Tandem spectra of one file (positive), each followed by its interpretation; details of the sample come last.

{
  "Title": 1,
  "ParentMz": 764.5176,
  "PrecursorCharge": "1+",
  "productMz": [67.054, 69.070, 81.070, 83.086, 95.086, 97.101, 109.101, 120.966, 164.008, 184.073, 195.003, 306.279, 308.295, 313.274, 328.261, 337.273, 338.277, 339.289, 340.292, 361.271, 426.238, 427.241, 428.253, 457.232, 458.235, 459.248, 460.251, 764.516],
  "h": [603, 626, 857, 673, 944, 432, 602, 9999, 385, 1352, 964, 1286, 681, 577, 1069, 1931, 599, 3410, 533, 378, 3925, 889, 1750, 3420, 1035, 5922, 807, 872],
  "annotation": ["C5H7+", "C5H9+", "C6H9+", "C6H11+", "C7H11+", "C7H13+", "C8H13+", "", "", "", "C3H9NaO6P+", "C20H36NO+", "C20H38NO+", "C19H37O3+", "C20H35NNaO+", "C21H37O3+", "", "C21H39O3+", "", "", "C20H38NNaO5P+", "", "C20H40NNaO5P+", "C21H39NaO7P+", "", "C21H41NaO7P+", "", "C41H76NNaO8P+ precursor"]
}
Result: Best ion formula, uncertain: C41H76NNaO8P+. Estimated probability 0.78. RT 12.0 min.
Chance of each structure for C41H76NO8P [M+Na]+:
  30% LNAPE 18:1/N-18:2, CCCCCC=CCC=CCCCCCCCC(=O)NCCOP(=O)(O)OCC(O)COC(=O)CCCCCCCC=CCCCCCCCC
  70% none of these

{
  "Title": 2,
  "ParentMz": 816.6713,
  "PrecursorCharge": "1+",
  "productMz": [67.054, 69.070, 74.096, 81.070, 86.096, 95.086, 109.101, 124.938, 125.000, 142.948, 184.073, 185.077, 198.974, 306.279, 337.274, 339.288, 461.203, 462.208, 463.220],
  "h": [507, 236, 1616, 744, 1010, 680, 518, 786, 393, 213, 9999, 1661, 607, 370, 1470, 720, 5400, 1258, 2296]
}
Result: By mass alone: 109.101 C8H13+, 95.086 C7H11+, 86.096 C5H12N+, 81.070 C6H9+, 74.096 C4H12N+, 67.054 C5H7+. No confident formula. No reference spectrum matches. RT 12.0 min.

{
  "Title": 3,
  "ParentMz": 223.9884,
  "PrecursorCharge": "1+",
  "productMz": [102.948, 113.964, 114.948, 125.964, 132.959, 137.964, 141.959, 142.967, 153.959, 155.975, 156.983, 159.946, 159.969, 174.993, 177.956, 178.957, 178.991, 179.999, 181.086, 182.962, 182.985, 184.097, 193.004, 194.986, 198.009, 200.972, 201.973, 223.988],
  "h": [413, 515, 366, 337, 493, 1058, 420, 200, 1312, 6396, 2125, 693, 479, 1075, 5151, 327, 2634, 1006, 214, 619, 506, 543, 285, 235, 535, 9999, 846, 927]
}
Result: Reads as inorganic or metal-containing ion. Estimated probability 0.80. RT 12.1 min.

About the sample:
Organism or sample type: Alternaria
MS platform: Q Exactive
Preparation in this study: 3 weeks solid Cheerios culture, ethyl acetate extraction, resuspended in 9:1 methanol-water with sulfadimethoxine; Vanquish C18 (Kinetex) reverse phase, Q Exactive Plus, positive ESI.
Time: 3 weeks
Method: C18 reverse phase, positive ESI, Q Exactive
Extract: ethyl acetate
Material: fungal culture extract
Project: Chemical and Genetic Fungal Diversity
